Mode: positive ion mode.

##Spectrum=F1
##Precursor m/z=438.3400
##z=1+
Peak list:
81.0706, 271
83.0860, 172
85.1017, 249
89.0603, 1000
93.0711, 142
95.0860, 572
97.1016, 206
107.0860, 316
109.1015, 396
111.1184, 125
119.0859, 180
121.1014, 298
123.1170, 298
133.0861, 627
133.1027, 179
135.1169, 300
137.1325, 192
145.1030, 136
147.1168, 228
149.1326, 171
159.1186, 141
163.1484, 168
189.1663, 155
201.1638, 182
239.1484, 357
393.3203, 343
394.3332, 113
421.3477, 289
Candidate ion formulas, none certain: C22H48NO7+ 0.18. Neutral losses: CH3NO to 393.3203. By mass alone: 163.1484 C12H19+, 149.1326 C11H17+, 147.1168 C11H15+, 137.1325 C10H17+, 135.1169 C10H15+, 123.1170 C9H15+, 119.0859 C9H11+, 109.1015 C8H13+, 107.0860 C8H11+, 97.1016 C7H13+, 95.0860 C7H11+, 93.0711 C7H9+, 89.0603 C4H9O2+, 85.1017 C6H13+, 83.0860 C6H11+, 81.0706 C6H9+. Often a marker: 89.0603 (polyethylene glycol unit); isomers are possible. Retention 364 s.

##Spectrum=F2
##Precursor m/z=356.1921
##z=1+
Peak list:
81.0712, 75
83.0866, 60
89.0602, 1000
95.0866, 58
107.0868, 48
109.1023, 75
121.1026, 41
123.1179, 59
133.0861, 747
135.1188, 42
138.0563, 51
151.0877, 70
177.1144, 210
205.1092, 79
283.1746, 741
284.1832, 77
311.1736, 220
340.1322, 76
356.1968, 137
By mass alone: 123.1179 C9H15+, 109.1023 C8H13+, 95.0866 C7H11+, 89.0602 C4H9O2+, 83.0866 C6H11+, 81.0712 C6H9+. Often a marker: 89.0602 (polyethylene glycol unit); isomers are possible. Retention 367 s.

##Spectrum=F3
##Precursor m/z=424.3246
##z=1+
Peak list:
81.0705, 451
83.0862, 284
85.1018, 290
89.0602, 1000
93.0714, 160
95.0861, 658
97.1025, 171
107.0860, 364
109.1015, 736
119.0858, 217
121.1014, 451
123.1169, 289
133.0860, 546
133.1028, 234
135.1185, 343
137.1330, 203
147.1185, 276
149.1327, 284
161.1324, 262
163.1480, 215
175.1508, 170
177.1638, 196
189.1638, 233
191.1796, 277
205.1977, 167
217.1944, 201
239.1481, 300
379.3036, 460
Candidate ion formulas, none certain: C21H46NO7+ 0.10. Neutral losses: CH3NO to 379.3036. By mass alone: 163.1480 C12H19+, 161.1324 C12H17+, 149.1327 C11H17+, 137.1330 C10H17+, 123.1169 C9H15+, 119.0858 C9H11+, 109.1015 C8H13+, 107.0860 C8H11+, 97.1025 C7H13+, 95.0861 C7H11+, 89.0602 C4H9O2+, 85.1018 C6H13+, 83.0862 C6H11+, 81.0705 C6H9+. Often a marker: 89.0602 (polyethylene glycol unit); isomers are possible. Retention 365 s.

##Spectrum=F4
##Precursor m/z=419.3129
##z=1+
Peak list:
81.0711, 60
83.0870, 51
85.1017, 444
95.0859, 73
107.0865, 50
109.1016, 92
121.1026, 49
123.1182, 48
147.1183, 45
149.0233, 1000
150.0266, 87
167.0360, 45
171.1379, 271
Tentatively Diisononyl phthalate, CC(C)CCCCCCOC(=O)c1ccccc1C(=O)OCCCCCCC(C)C or a related isomer (C26H42O4, [M+H]+). A better scan would help confirm this. Confidence 0.52. Retention 369 s.
Peaks:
- 81.0711 C6H9+
- 85.1017 C6H13+
- 95.0859 C7H11+
- 107.0865 C8H11+
- 109.1016 C8H13+
- 149.0233 C8H5O3+
- 171.1379 C10H19O2+
Chance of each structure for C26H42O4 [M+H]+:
- Diisononyl phthalate, CC(C)CCCCCCOC(=O)c1ccccc1C(=O)OCCCCCCC(C)C: 35%
- not listed: 65%

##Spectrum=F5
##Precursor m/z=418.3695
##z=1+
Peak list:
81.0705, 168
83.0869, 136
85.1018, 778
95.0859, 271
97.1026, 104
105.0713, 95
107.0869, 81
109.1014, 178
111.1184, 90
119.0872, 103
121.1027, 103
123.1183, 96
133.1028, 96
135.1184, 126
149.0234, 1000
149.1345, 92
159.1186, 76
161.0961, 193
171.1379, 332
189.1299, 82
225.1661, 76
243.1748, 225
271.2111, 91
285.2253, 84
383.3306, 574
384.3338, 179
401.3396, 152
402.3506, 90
Ion C27H48NO2+, likely [M+NH4]+ of C27H44O2; structure open. Confidence 0.76. Retention 366 s.
Peaks:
- 81.0705 C6H9+
- 85.1018 C6H13+
- 95.0859 C7H11+
- 109.1014 C8H13+
- 161.0961 C11H13O+
- 171.1379 C10H19O2+
- 383.3306 C27H43O+ (loss of H2O + NH3)
- 401.3396 C27H45O2+ (loss of NH3)
Chance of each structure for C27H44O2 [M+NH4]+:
- Calcidiol, C=C1CCC(O)CC1=CC=C1CCCC2(C)C1CCC2C(C)CCCC(C)(C)O: 33%
- alfacalcidol, C=C1C(=CC=C2CCCC3(C)C2CCC3C(C)CCCC(C)C)CC(O)CC1O: 7%
- 3-(4-octadecylphenyl)prop-2-enoic acid, CCCCCCCCCCCCCCCCCCc1ccc(C=CC(=O)O)cc1: 3%
- not listed: 57%

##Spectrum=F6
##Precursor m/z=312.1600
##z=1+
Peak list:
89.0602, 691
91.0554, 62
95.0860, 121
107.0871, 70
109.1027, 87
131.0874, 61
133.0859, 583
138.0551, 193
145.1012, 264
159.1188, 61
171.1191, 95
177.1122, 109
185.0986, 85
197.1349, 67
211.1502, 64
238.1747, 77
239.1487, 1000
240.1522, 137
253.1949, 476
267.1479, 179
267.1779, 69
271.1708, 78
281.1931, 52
Best ion formula, uncertain: C19H22NO3+. This spectrum alone may not be enough to confirm it. Retention 365 s.

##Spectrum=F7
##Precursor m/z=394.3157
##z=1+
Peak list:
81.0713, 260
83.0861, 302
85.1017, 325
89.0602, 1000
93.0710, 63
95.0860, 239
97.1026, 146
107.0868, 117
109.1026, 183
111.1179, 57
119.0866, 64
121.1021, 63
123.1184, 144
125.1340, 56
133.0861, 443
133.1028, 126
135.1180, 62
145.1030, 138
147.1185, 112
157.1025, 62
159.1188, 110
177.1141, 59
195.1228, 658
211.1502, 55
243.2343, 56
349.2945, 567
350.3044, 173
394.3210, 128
Ion C20H44NO6+, likely [M+NH4]+ of C20H40O6; structure open. Confidence 0.78. Retention 365 s.
Peaks:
- 83.0861 C6H11+
- 85.1017 C6H13+
- 89.0602 C4H9O2+
- 93.0710 C7H9+
- 95.0860 C7H11+
- 107.0868 C8H11+
- 111.1179 C8H15+
- 119.0866 C9H11+
- 135.1180 C10H15+
- 157.1025 C12H13+
- 195.1228 C8H19O5+
- 349.2945 C19H41O5+ (loss of CH3NO)
- 394.3210 precursor

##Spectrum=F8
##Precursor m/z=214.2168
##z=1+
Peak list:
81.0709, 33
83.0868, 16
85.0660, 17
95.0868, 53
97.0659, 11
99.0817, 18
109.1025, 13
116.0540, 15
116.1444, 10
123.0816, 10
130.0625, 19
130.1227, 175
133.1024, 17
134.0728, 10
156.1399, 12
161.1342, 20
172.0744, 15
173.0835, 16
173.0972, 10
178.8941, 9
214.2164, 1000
Ion C13H28NO+, likely [M+H]+ of C13H27NO; structure open. Confidence 0.78. Retention 368 s.
Peaks:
- 81.0709 C6H9+
- 85.0660 C5H9O+
- 95.0868 C7H11+
- 97.0659 C6H9O+
- 99.0817 C6H11O+
- 109.1025 C8H13+
- 116.1444 C7H18N+ (loss of C6H10O)
- 130.1227 C7H16NO+ (loss of C6H12)
- 214.2164 precursor

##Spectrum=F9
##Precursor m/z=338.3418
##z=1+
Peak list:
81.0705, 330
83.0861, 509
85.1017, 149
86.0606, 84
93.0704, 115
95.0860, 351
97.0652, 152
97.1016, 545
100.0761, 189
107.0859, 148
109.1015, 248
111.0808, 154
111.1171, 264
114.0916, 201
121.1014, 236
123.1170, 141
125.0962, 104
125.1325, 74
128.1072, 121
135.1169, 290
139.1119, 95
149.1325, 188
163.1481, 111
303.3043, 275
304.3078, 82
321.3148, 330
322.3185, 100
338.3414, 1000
Ion C22H44NO+, likely [M+H]+ of C22H43NO; structure open. Likely class: Fatty Acyls. Confidence 0.98. Retention 369 s.
Peaks:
- 81.0705 C6H9+
- 83.0861 C6H11+
- 85.1017 C6H13+
- 86.0606 C4H8NO+
- 93.0704 C7H9+
- 95.0860 C7H11+
- 97.0652 C6H9O+
- 97.1016 C7H13+
- 100.0761 C5H10NO+
- 107.0859 C8H11+
- 109.1015 C8H13+
- 111.0808 C7H11O+
- 111.1171 C8H15+
- 114.0916 C6H12NO+
- 123.1170 C9H15+
- 125.0962 C8H13O+
- 125.1325 C9H17+
- 128.1072 C7H14NO+
- 135.1169 C10H15+
- 139.1119 C9H15O+
- 149.1325 C11H17+
- 163.1481 C12H19+
- 303.3043 C22H39+ (loss of H2O + NH3)
- 321.3148 C22H41O+ (loss of NH3)
- 338.3414 precursor

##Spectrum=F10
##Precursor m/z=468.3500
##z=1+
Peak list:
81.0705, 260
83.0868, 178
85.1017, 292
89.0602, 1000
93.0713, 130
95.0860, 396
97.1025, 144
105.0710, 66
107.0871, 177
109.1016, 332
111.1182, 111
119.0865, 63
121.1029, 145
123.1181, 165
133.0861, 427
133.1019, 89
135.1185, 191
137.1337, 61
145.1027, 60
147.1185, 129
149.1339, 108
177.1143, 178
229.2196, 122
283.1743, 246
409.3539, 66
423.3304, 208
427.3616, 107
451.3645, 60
Ion C23H50NO8+, likely [M+NH4]+ of C23H46O8; structure open. Confidence 0.81. Retention 366 s.
Peaks:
- 81.0705 C6H9+
- 83.0868 C6H11+
- 85.1017 C6H13+
- 89.0602 C4H9O2+
- 95.0860 C7H11+
- 105.0710 C8H9+
- 109.1016 C8H13+
- 119.0865 C9H11+
- 123.1181 C9H15+
- 137.1337 C10H17+
- 177.1143 C11H15NO+•
- 283.1743 C12H27O7+
- 423.3304 C22H47O7+ (loss of CH3NO)

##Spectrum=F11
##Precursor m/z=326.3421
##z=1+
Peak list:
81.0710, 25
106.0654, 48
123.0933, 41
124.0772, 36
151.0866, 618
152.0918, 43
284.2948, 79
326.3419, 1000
Best ion formula, uncertain: C21H44NO+. A better scan would help confirm this. Retention 365 s.

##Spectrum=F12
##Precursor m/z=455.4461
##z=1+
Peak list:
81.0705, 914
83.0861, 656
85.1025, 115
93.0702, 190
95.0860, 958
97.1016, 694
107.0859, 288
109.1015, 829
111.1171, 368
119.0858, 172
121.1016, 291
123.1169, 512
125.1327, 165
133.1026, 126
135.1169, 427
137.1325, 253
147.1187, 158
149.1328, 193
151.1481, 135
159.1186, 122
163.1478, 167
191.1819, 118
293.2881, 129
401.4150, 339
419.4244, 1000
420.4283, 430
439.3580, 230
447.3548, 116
Best ion formula, uncertain: C29H59O3+. Confidence 0.69. Retention 364 s.
Peaks:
- 81.0705 C6H9+
- 83.0861 C6H11+
- 93.0702 C7H9+
- 95.0860 C7H11+
- 97.1016 C7H13+
- 107.0859 C8H11+
- 109.1015 C8H13+
- 111.1171 C8H15+
- 119.0858 C9H11+
- 123.1169 C9H15+
- 125.1327 C9H17+
- 135.1169 C10H15+
- 137.1325 C10H17+
- 149.1328 C11H17+
- 151.1481 C11H19+
- 163.1478 C12H19+
- 401.4150 C29H53+ (loss of 3 H2O)
- 419.4244 C29H55O+ (loss of 2 H2O)

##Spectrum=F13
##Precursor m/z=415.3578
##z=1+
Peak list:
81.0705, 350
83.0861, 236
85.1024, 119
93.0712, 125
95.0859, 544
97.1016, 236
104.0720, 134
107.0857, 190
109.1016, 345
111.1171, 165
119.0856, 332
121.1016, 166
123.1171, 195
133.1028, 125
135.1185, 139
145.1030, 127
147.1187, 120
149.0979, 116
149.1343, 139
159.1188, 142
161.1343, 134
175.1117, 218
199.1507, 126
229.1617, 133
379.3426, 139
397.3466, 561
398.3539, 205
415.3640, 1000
Neutral losses: H2O to 397.3466. By mass alone: 123.1171 C9H15+, 119.0856 C9H11+, 111.1171 C8H15+, 109.1016 C8H13+, 107.0857 C8H11+, 97.1016 C7H13+, 95.0859 C7H11+, 93.0712 C7H9+, 85.1024 C6H13+, 83.0861 C6H11+, 81.0705 C6H9+. Retention 368 s.

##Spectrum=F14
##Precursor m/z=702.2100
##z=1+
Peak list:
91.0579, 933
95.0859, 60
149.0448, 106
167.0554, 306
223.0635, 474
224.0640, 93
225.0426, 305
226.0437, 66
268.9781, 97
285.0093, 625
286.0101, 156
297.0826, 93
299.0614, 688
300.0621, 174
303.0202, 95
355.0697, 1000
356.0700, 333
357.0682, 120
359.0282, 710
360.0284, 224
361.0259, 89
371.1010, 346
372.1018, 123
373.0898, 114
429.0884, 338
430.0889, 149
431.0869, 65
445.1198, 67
Reads as siloxane background ion. Confidence 0.95. Retention 363 s.

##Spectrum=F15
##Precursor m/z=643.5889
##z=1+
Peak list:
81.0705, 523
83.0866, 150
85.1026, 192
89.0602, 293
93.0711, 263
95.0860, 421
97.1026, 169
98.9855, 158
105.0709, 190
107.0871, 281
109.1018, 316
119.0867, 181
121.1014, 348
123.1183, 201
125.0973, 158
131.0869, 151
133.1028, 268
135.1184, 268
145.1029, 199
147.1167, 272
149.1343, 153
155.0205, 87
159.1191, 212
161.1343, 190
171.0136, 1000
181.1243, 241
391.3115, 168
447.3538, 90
By mass alone: 147.1167 C11H15+, 125.0973 C8H13O+, 119.0867 C9H11+, 109.1018 C8H13+, 105.0709 C8H9+, 95.0860 C7H11+, 93.0711 C7H9+, 89.0602 C4H9O2+, 83.0866 C6H11+, 81.0705 C6H9+. Often a marker: 89.0602 (polyethylene glycol unit); isomers are possible. Retention 365 s.

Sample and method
Source given for the study: Homo sapiens
Instrument: Q Exactive
Preparation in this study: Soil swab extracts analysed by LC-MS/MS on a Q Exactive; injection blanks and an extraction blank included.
Health: pre rupture
Material: soil beneath corpse left hip
Setting: pine forest
Treatment: corpse decomposition
Time: 0 days since placement
Data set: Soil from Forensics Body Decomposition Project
